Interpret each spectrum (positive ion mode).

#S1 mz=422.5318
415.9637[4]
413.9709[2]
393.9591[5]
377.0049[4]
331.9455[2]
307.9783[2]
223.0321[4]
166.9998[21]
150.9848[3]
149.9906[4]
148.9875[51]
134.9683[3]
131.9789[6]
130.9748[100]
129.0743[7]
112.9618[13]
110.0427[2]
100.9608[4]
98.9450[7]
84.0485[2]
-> Likely inorganic or metal-containing ion. Retention time: 9.7 min.

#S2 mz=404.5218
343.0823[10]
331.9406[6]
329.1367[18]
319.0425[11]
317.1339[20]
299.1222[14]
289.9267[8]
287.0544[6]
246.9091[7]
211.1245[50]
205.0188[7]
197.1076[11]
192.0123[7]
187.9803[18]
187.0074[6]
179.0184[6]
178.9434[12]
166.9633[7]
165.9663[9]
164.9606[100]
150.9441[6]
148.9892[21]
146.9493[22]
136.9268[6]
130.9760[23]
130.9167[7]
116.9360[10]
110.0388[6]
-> Likely inorganic or metal-containing ion. This scan alone may not settle the call. Retention time: 9.9 min.

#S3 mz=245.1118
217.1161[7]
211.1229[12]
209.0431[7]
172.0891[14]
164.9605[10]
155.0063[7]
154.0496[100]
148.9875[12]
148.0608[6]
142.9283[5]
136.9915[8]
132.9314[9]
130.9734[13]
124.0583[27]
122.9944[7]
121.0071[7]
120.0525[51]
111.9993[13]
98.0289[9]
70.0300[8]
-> Losses from the precursor: H2S to 211.1229. Low-mass fragments fit 154.0496 C7H8NO3+, 148.0608 C5H10NO4+. Retention time: 10.0 min.

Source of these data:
Organism or sample type: Staphylococcus sp.
Instrument: impact HD
Setting: human skin isolate
Material: culture extract of skin isolate
Medium: TSB
Extract: SPE HLB, 100% MeOH elution
Project: Human Skin Microbiome Isolates
Accession: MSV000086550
